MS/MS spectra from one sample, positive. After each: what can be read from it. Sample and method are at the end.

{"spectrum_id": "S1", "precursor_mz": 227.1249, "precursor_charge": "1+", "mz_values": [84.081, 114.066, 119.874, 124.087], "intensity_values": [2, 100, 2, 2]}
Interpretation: The ion is C8H15N6O2+. A better scan would help confirm this. (p = 0.97). Elutes at 4.5 min. CE 40.
Peaks:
  114.066 = C4H8N3O+ (loss of C4H7N3O)

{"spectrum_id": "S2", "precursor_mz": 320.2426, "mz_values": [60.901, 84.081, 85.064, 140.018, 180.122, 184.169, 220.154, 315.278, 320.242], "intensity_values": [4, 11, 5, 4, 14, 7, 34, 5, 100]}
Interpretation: Best ion formula, uncertain: C16H34NO5+. (p = 0.66). Elutes at 4.1 min. CE 40.
Peaks:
  320.242 = precursor
  220.154 = C10H22NO4+ (loss of C6H12O)
  184.169 = C11H22NO+ (loss of C5H12O4)
  180.122 = C7H18NO4+ (loss of C9H16O)
  85.064 = C5H9O+
  84.081 = C5H10N+

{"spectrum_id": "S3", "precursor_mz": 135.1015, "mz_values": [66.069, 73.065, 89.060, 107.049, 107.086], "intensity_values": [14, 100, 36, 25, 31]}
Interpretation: Ion C6H15O3+, likely [M+H]+ of C6H14O3; structure open. Class: Organooxygen compounds. (p = 0.90). Elutes at 4.5 min. CE 40.
Candidates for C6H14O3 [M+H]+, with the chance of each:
  2-(2-Ethoxyethoxy)ethanol, CCOCCOCCO (0.49)
  other (0.51)
Peaks:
  89.060 = C4H9O2+ (loss of C2H6O)
  73.065 = C4H9O+ (loss of C2H6O2)

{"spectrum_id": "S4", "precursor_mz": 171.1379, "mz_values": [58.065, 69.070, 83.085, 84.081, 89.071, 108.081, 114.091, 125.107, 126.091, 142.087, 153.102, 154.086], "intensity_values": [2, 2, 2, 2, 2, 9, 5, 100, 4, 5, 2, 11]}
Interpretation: Best ion formula, uncertain: C10H19O2+. The spectrum may be mixed. Elutes at 4.2 min. CE 40.

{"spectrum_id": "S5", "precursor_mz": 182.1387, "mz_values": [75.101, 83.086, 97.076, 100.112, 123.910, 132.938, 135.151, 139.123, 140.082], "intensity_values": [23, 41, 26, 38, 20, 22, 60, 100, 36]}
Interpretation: Low-mass fragments fit 139.123 C8H15N2+, 97.076 C5H9N2+. Elutes at 4.4 min. CE 40.

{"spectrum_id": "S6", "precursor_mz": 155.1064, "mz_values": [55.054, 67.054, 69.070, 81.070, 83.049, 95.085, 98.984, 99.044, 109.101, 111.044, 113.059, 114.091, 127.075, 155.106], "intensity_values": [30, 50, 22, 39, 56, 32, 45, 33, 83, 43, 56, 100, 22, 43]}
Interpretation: Ion C9H15O2+, likely [M+H]+ of C9H14O2; structure open. (p = 0.89). Elutes at 4.1 min. CE 40.
Peaks:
  155.106 = precursor
  127.075 = C7H11O2+ (loss of C2H4)
  113.059 = C6H9O2+ (loss of C3H6)
  111.044 = C6H7O2+ (loss of C3H8)
  109.101 = C8H13+ (loss of CH2O2)
  99.044 = C5H7O2+ (loss of C4H8)
  95.085 = C7H11+ (loss of C2H4O2)
  83.049 = C5H7O+ (loss of C4H8O)
  81.070 = C6H9+ (loss of C3H6O2)
  69.070 = C5H9+ (loss of C4H6O2)
  67.054 = C5H7+ (loss of C4H8O2)
  55.054 = C4H7+ (loss of C5H8O2)

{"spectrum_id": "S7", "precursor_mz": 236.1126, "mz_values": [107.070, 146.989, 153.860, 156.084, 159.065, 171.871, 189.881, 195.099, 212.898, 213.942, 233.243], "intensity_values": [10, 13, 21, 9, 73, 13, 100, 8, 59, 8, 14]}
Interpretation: The ion is C9H18NO6+. Some main peaks are unassigned, so the spectrum may be mixed. Elutes at 4.2 min. CE 40.

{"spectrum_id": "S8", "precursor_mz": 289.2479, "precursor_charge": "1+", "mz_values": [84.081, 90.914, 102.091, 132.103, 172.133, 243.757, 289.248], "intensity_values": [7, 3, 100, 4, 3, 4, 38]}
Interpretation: Best ion formula, uncertain: C15H33N2O3+. (p = 0.63). Elutes at 4.2 min. CE 40.
Candidates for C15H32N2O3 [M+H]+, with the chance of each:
  CC1(C)CC(N(CCO)CCO)CC(C)(C)N1CCO (0.20)
  other (0.80)
Peaks:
  289.248 = precursor
  132.103 = C6H14NO2+ (loss of C9H19NO)
  102.091 = C5H12NO+ (loss of C10H21NO2)
  84.081 = C5H10N+

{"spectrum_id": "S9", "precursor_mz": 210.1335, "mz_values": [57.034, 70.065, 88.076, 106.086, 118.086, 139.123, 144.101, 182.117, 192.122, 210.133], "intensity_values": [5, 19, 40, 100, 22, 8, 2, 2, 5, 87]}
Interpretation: [M+H]+ of C8H19NO5; probably bis-tris, OCCN(CCO)C(CO)(CO)CO or a near isomer. Class: Organonitrogen compounds. (p = 0.81). Elutes at 4.3 min. CE 40.
Candidates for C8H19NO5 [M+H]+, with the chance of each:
  bis-tris, OCCN(CCO)C(CO)(CO)CO (0.44)
  other (0.56)
Peaks:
  210.133 = precursor
  192.122 = C8H18NO4+ (loss of H2O)
  118.086 = C5H12NO2+ (loss of C3H8O3)
  106.086 = C4H12NO2+ (loss of C4H8O3)
  88.076 = C4H10NO+ (loss of C4H10O4)
  70.065 = C4H8N+ (loss of C4H12O5)
  57.034 = C3H5O+ (loss of C5H15NO4)

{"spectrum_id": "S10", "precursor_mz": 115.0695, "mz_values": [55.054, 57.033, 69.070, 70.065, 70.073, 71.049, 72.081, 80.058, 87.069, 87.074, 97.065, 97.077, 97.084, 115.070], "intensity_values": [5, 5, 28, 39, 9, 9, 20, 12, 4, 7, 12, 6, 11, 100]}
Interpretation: Unknown. The spectrum may be mixed. Elutes at 4.5 min. CE 40.

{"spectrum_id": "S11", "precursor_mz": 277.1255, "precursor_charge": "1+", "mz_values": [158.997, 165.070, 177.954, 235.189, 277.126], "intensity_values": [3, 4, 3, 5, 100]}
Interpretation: Best ion formula, uncertain: C10H22NaO7+. Another ion of the same compound would help confirm this. Elutes at 4.7 min. CE 40.

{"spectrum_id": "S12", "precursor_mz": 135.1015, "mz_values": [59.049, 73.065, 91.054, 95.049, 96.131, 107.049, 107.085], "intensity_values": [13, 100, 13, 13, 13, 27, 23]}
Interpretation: Tentatively 2-(2-Ethoxyethoxy)ethanol, CCOCCOCCO or a related isomer (C6H14O3, [M+H]+). Class: Organooxygen compounds. (p = 0.52). Elutes at 4.2 min. CE 40.
Candidates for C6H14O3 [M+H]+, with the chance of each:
  2-(2-Ethoxyethoxy)ethanol, CCOCCOCCO (0.46)
  other (0.54)
Peaks:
  73.065 = C4H9O+ (loss of C2H6O2)
  59.049 = C3H7O+ (loss of C3H8O2)

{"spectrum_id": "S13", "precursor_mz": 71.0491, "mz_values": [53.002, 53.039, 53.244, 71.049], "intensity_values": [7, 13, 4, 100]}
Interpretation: Ion C4H7O+, likely [M+H]+ of C4H6O; structure open. (p = 0.87). Elutes at 4.4 min. CE 40.
Candidates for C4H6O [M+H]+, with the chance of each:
  Methyl vinyl ketone, C=CC(C)=O (0.15)
  Methacrolein, C=C(C)C=O (0.06)
  other (0.79)
Peaks:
  71.049 = precursor
  53.039 = C4H5+ (loss of H2O)

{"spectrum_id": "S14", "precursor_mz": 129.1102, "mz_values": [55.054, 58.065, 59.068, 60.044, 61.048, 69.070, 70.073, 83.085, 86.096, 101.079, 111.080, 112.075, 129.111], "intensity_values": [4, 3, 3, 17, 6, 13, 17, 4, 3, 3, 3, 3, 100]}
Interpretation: The ion is C7H14NO+. The selected precursor is its M+1 isotope peak. (p = 0.98) The spectrum may be mixed. Elutes at 4.1 min. CE 40.

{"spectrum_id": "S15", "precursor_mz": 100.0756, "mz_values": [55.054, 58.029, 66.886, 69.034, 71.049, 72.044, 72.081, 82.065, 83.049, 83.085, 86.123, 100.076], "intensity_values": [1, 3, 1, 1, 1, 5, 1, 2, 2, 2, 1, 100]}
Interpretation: Ion C5H10NO+, likely [M+H]+ of C5H9NO; structure open. (p = 0.85). Elutes at 4.2 min. CE 40.
Peaks:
  100.076 = precursor
  83.049 = C5H7O+ (loss of NH3)
  82.065 = C5H8N+ (loss of H2O)
  72.081 = C4H10N+ (loss of CO)
  72.044 = C3H6NO+ (loss of C2H4)
  71.049 = C4H7O+ (loss of CH3N)
  69.034 = C4H5O+ (loss of CH5N)
  58.029 = C2H4NO+ (loss of C3H6)
  55.054 = C4H7+ (loss of CH3NO)

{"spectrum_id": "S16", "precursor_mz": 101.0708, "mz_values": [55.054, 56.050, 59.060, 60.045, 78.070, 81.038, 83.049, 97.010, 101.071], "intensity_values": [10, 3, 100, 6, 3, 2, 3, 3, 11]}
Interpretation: Ion C4H9N2O+, likely [M+H]+ of C4H8N2O; structure open. Class: Carboxylic acids and derivatives. (p = 0.89). Elutes at 4.1 min. CE 40.
Candidates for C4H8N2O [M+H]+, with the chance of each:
  CC(=O)N(C)C=N (in silico) (0.20)
  other (0.80)
Peaks:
  101.071 = precursor
  60.045 = C2H6NO+ (loss of C2H3N)
  59.060 = C2H7N2+ (loss of C2H2O)

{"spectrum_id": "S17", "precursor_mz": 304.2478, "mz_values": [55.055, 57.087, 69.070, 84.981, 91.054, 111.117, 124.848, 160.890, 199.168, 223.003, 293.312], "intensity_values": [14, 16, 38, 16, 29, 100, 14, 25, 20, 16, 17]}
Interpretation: Likely 2,2,4-Trimethyl-1,3-pentadienol diisobutyrate, CC(C)C(=O)OCC(C)(C)C(OC(=O)C(C)C)C(C)C (C16H30O4, [M+NH4]+). Class: Carboxylic acids and derivatives. A better scan would help confirm this. (p = 0.84). Elutes at 4.1 min. CE 40.
Candidates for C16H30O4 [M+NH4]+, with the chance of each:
  2,2,4-Trimethyl-1,3-pentadienol diisobutyrate, CC(C)C(=O)OCC(C)(C)C(OC(=O)C(C)C)C(C)C (0.84)
  other (0.16)
Peaks:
  111.117 = C8H15+ (loss of C8H19NO4)
  91.054 = C7H7+
  69.070 = C5H9+
  55.055 = C4H7+

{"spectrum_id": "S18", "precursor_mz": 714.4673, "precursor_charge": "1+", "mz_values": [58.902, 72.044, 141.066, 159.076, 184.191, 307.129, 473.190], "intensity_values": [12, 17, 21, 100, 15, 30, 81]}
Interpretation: Likely Antioxidant 697, CC(C)(C)c1cc(CCC(=O)OCCNC(=O)C(=O)NCCOC(=O)CCc2cc(C(C)(C)C)c(O)c(C(C)(C)C)c2)cc(C(C)(C)C)c1O (C40H60N2O8, [M+NH4]+). Class: Carboxylic acids and derivatives. (p = 0.85). Elutes at 4.1 min. CE 40.
Candidates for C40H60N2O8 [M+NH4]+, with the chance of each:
  Antioxidant 697, CC(C)(C)c1cc(CCC(=O)OCCNC(=O)C(=O)NCCOC(=O)CCc2cc(C(C)(C)C)c(O)c(C(C)(C)C)c2)cc(C(C)(C)C)c1O (0.85)
  other (0.15)
Peaks:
  473.190 = C24H29N2O8+
  307.129 = C15H19N2O5+
  159.076 = C6H11N2O3+
  141.066 = C6H9N2O2+
  72.044 = C3H6NO+

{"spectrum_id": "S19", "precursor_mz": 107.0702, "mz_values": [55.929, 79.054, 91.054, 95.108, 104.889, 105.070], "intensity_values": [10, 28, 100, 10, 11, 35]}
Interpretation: Ion C4H11O3+, likely [M+H]+ of C4H10O3; structure open. Some main peaks are unassigned, so the spectrum may be mixed. Elutes at 4.1 min. CE 40.

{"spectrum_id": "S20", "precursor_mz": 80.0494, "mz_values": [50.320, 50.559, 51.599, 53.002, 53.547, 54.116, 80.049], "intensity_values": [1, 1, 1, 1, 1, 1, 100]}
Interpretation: The ion is C5H6N+. Possibly formed in the source. Elutes at 4.6 min. CE 40.

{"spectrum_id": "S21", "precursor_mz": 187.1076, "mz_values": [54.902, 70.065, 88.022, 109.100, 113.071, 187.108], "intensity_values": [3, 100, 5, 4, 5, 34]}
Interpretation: Ion C8H15N2O3+, likely [M+H]+ of C8H14N2O3; structure open. Class: Carboxylic acids and derivatives. (p = 0.77). Elutes at 4.6 min. CE 40.
Candidates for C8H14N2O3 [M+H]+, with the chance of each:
  Alanyl-proline, CC(N)C(=O)N1CCCC1C(=O)O (0.12)
  Methyl prolylglycinate, COC(=O)CNC(=O)C1CCCN1 (0.06)
  other (0.82)
Peaks:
  187.108 = precursor
  113.071 = C5H9N2O+ (loss of C3H6O2)
  70.065 = C4H8N+ (loss of C4H7NO3)

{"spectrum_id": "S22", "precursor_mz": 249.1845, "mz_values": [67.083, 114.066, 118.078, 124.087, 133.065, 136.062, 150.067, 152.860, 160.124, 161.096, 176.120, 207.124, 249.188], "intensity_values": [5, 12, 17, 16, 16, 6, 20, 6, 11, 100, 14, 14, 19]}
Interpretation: Ion C16H25O2+, likely [M+H]+ of C16H24O2; structure open. (p = 0.84). Elutes at 4.2 min. CE 40.
Peaks:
  249.188 = precursor
  176.120 = C12H16O+•
  161.096 = C11H13O+ (loss of C5H12O)
  160.124 = C12H16+•
  150.067 = C9H10O2+•
  133.065 = C9H9O+ (loss of C7H16O)
  118.078 = C9H10+•

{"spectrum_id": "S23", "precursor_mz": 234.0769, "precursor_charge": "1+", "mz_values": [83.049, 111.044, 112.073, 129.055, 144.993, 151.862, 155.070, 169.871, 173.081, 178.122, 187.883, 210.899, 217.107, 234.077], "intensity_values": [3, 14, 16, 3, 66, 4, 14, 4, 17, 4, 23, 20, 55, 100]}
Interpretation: Ion C7H17NNaO4S+, likely [M+Na]+ of C7H17NO4S; structure open. Elutes at 4.1 min. CE 40.

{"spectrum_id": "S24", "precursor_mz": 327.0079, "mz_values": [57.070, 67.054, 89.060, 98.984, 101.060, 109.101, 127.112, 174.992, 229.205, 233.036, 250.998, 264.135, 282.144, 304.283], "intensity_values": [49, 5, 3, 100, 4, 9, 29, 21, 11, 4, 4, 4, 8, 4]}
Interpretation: Best ion formula, uncertain: C9H19Cl3O4P+. (p = 0.62) The spectrum may be mixed. Elutes at 4.6 min. CE 40.
Peaks:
  127.112 = C8H15O+ (loss of CH4Cl3O3P)
  109.101 = C8H13+
  67.054 = C5H7+
  57.070 = C4H9+

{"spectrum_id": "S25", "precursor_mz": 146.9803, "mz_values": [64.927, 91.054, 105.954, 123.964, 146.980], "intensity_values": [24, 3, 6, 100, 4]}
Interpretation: Likely magnesium adduct ion: MgC2H4N2O2Cl+. (p = 0.69). Elutes at 4.4 min. CE 40.

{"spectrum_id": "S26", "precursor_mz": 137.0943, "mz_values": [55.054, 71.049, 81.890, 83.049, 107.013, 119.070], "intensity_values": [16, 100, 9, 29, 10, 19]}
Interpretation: Low-mass fragments fit 83.049 C5H7O+, 71.049 C4H7O+, 55.054 C4H7+. The spectrum may be mixed. Elutes at 4.6 min. CE 40.

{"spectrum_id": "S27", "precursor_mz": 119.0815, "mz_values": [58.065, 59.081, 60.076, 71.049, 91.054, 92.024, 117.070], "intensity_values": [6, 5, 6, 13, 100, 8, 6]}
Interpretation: Low-mass fragments fit 71.049 C4H7O+, 58.065 C3H8N+. The spectrum may be mixed. Elutes at 4.3 min. CE 40.

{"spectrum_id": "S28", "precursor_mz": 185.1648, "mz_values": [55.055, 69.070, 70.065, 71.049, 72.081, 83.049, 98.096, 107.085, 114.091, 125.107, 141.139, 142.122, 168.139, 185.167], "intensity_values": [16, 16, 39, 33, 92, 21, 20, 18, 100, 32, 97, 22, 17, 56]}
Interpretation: Candidate ion formulas, none certain: C10H21N2O+ 0.97. The first would be C10H20N2O as [M+H]+. If C10H21N2O+: peaks explained: 168.139 C10H18NO+, 142.122 C8H16NO+, 141.139 C8H17N2+, 125.107 C7H13N2+, 114.091 C6H12NO+, 107.085 C8H11+, 98.096 C6H12N+, 83.049 C5H7O+, 72.081 C4H10N+, 71.049 C4H7O+, 70.065 C4H8N+, 69.070 C5H9+, 55.055 C4H7+. The spectrum may be mixed. Elutes at 4.5 min. CE 40.

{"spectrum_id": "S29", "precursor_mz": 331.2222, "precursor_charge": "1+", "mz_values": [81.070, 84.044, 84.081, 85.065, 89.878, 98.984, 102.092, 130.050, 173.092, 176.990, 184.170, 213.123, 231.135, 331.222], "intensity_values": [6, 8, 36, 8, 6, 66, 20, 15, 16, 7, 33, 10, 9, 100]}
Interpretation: Low-mass fragments fit 173.092 C7H13N2O3+, 130.050 C5H8NO3+, 102.092 C5H12NO+, 85.065 C5H9O+, 84.081 C5H10N+, 84.044 C4H6NO+, 81.070 C6H9+. Elutes at 4.3 min. CE 40.

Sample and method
Acquired on: Thermo Q Exactive HF-X Orbitrap
Run type: pooled QC
Method: data-dependent MS/MS, positive mode
This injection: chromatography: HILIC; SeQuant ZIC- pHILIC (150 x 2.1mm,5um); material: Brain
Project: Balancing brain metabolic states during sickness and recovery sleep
